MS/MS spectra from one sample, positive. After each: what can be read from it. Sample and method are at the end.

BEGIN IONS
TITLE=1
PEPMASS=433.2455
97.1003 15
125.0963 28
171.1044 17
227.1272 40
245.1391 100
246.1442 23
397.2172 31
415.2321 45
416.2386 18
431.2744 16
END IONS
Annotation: Tentative composition C21H37O9+. A better scan would help confirm this. Retention 4.1 min.

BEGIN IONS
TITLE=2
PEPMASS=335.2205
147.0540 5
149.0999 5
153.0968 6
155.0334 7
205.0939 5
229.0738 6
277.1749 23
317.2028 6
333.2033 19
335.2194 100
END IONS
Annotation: Tentative composition C20H31O4+. A better scan would help confirm this. Retention 3.7 min.

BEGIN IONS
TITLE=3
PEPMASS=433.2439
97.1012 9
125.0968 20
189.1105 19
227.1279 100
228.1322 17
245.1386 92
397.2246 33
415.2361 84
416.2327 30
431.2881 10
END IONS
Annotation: Tentative composition C21H37O9+. A better scan would help confirm this. Retention 4.2 min.

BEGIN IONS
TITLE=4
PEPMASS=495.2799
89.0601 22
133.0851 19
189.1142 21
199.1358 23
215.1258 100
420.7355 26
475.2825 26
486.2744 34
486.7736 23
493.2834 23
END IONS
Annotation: Tentative composition C23H43O11+. A better scan would help confirm this. Some main peaks are unassigned, so the spectrum may be mixed. Retention 3.8 min.

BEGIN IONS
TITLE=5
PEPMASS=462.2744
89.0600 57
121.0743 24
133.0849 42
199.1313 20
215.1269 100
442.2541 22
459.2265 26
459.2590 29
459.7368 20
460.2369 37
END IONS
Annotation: By mass alone: 89.0600 C4H9O2+. Often a marker: 89.0600 (polyethylene glycol unit); isomers are possible. Retention 3.8 min.

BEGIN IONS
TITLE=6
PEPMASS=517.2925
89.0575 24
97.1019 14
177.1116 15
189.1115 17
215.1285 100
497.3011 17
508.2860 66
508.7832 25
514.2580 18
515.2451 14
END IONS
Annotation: Not annotated. Retention 3.9 min.

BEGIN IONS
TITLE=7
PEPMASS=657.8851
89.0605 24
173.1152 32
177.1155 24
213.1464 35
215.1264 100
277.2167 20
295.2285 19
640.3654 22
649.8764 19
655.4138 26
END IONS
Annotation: Not annotated. Retention 4.0 min.

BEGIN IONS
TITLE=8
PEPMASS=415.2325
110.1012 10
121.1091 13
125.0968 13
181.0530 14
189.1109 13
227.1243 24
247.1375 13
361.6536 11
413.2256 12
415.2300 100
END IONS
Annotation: Tentative composition C21H35O8+. A better scan would help confirm this. Retention 4.1 min.

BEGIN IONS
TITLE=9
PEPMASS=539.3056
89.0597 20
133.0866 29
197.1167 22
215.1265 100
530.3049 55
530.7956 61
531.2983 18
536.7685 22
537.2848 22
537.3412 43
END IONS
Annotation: By mass alone: 89.0597 C4H9O2+. Often a marker: 89.0597 (polyethylene glycol unit); isomers are possible. Retention 3.9 min.

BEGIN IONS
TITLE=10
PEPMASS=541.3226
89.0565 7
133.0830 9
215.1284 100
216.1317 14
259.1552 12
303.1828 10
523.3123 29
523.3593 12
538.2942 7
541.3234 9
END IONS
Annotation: Tentative composition C25H49O12+. A better scan would help confirm this. Retention 3.7 min.

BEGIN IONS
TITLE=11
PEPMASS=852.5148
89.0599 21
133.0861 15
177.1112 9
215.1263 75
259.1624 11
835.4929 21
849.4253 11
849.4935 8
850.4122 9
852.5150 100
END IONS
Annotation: By mass alone: 133.0861 C6H13O3+, 89.0599 C4H9O2+. Often a marker: 133.0861 (polyethylene glycol unit), 89.0599 (polyethylene glycol unit); isomers are possible. Retention 3.8 min.

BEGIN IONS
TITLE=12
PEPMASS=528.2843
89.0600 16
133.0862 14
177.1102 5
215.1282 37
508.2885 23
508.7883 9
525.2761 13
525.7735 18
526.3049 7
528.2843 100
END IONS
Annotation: By mass alone: 133.0862 C6H13O3+, 89.0600 C4H9O2+. Often a marker: 133.0862 (polyethylene glycol unit), 89.0600 (polyethylene glycol unit); isomers are possible. Retention 3.9 min.

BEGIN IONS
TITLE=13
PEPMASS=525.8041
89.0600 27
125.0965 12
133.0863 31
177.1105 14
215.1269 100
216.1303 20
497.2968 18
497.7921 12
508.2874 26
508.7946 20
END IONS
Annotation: By mass alone: 133.0863 C6H13O3+, 125.0965 C8H13O+, 89.0600 C4H9O2+. Often a marker: 133.0863 (polyethylene glycol unit), 89.0600 (polyethylene glycol unit); isomers are possible. Retention 3.9 min.

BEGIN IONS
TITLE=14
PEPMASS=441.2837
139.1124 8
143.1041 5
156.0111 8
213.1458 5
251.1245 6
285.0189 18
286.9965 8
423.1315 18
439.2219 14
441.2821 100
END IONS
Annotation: No annotation. Retention 4.1 min.

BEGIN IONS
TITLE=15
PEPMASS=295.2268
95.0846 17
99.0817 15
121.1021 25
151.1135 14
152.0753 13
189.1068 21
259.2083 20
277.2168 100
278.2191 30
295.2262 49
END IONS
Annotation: The ion is C18H31O3+. Retention 4.0 min.

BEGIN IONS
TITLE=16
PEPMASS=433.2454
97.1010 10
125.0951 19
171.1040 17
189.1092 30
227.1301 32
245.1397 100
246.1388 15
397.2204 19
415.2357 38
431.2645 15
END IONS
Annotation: Tentative composition C21H37O9+. A better scan would help confirm this. Retention 4.1 min.

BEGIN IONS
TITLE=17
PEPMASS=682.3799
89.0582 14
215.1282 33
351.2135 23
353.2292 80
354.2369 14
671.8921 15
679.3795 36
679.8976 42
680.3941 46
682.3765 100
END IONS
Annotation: No annotation. Retention 4.0 min.

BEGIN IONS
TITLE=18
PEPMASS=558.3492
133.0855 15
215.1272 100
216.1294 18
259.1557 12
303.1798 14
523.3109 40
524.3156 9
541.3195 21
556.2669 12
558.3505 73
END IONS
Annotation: Mass differences fit H2O + NH3 to 523.3109. By mass alone: 133.0855 C6H13O3+. Often a marker: 133.0855 (polyethylene glycol unit); isomers are possible. Retention 3.7 min.

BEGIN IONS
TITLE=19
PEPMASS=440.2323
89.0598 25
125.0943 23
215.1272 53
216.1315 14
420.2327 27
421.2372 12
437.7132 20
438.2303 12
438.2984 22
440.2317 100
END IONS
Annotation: By mass alone: 89.0598 C4H9O2+. Often a marker: 89.0598 (polyethylene glycol unit); isomers are possible. Retention 3.8 min.

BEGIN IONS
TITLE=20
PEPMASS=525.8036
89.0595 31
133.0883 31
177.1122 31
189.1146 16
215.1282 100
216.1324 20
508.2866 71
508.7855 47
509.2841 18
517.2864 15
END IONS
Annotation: By mass alone: 89.0595 C4H9O2+. Often a marker: 89.0595 (polyethylene glycol unit); isomers are possible. Retention 3.9 min.

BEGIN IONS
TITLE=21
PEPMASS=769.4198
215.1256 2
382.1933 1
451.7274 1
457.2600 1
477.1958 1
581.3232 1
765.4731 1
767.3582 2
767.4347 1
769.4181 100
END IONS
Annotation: Tentative composition C34H66NaO17+. Another ion of the same compound would help confirm this. Retention 3.7 min.

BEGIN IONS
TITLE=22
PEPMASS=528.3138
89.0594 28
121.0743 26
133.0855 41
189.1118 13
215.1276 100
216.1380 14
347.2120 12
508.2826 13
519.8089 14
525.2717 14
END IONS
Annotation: By mass alone: 133.0855 C6H13O3+, 89.0594 C4H9O2+. Often a marker: 133.0855 (polyethylene glycol unit), 89.0594 (polyethylene glycol unit); isomers are possible. Retention 3.9 min.

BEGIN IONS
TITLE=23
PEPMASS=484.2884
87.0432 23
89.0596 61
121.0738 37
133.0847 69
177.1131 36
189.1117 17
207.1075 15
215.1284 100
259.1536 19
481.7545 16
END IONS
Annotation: Tentative composition C25H42NO8+. A better scan would help confirm this. Retention 3.9 min.

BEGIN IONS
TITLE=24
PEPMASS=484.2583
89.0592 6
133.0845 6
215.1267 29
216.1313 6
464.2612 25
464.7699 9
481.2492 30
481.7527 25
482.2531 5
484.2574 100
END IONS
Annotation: By mass alone: 89.0592 C4H9O2+. Often a marker: 89.0592 (polyethylene glycol unit); isomers are possible. Retention 3.8 min.

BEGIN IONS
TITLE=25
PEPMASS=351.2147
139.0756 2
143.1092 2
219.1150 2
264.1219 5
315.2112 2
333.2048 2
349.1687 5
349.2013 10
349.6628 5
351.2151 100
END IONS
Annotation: Tentative composition C20H31O5+. A better scan would help confirm this. Retention 3.6 min.

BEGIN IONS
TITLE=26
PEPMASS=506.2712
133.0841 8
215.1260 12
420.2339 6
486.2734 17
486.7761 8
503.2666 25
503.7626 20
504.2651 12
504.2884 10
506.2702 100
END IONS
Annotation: Tentative composition C25H41NNaO8+. Another ion of the same compound would help confirm this. Retention 3.8 min.

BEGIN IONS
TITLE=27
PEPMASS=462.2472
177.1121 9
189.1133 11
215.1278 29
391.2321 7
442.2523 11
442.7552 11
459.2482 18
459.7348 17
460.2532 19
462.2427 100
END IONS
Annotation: No annotation. Retention 3.8 min.

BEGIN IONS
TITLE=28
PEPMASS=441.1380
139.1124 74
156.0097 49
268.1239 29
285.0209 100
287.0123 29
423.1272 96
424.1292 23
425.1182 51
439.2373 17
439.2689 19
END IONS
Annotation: Tentative composition C19H26ClN4O4S+. Retention 4.2 min.

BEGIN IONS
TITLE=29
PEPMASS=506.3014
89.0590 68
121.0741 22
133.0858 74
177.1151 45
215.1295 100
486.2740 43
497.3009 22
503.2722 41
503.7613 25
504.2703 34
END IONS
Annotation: By mass alone: 133.0858 C6H13O3+, 89.0590 C4H9O2+. Often a marker: 133.0858 (polyethylene glycol unit), 89.0590 (polyethylene glycol unit); isomers are possible. Retention 3.9 min.

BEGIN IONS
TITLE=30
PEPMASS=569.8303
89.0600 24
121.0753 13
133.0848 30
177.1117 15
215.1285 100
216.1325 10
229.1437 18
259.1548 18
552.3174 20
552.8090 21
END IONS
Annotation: By mass alone: 121.0753 C7H9N2+, 89.0600 C4H9O2+. Often a marker: 89.0600 (polyethylene glycol unit); isomers are possible. Retention 3.9 min.

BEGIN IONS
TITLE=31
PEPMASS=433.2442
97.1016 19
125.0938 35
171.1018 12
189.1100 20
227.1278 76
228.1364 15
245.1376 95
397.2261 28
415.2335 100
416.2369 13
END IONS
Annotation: Tentative composition C21H37O9+. A better scan would help confirm this. Retention 4.2 min.
Peak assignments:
- 97.1016 = C7H13+
- 171.1018 = C9H15O3+
- 227.1278 = C12H19O4+
- 245.1376 = C12H21O5+
- 415.2335 = C21H35O8+

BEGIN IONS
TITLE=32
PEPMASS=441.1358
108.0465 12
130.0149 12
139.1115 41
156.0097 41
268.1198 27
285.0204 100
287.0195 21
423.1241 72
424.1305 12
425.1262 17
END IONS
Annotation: Tentative composition C19H26ClN4O4S+. Retention 4.2 min.
Peak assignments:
- 139.1115 = C9H15O+
- 156.0097 = C4H4N4OS+•
- 268.1198 = C13H19ClN3O+
- 285.0204 = C10H10ClN4O2S+
- 423.1241 = C19H24ClN4O3S+
- 424.1305 = C19H25ClN4O3S+•

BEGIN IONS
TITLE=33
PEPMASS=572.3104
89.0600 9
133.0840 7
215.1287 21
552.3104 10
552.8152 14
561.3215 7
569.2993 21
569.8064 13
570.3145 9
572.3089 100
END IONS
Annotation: By mass alone: 89.0600 C4H9O2+. Often a marker: 89.0600 (polyethylene glycol unit); isomers are possible. Retention 3.9 min.

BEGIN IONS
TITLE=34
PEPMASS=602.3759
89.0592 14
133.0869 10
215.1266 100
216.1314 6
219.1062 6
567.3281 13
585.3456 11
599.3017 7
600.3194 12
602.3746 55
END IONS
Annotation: Tentative composition C27H56NO13+. Retention 3.7 min.
Peak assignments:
- 89.0592 = C4H9O2+
- 215.1266 = C11H19O4+
- 585.3456 = C27H53O13+
- 602.3746 = C27H56NO13+ precursor
Chance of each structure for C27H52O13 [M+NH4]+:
- 0.39 C#CCOCCOCCOCCOCCOCCOCCOCCOCCOCCOCCOCCOCCO
- 0.61 not listed
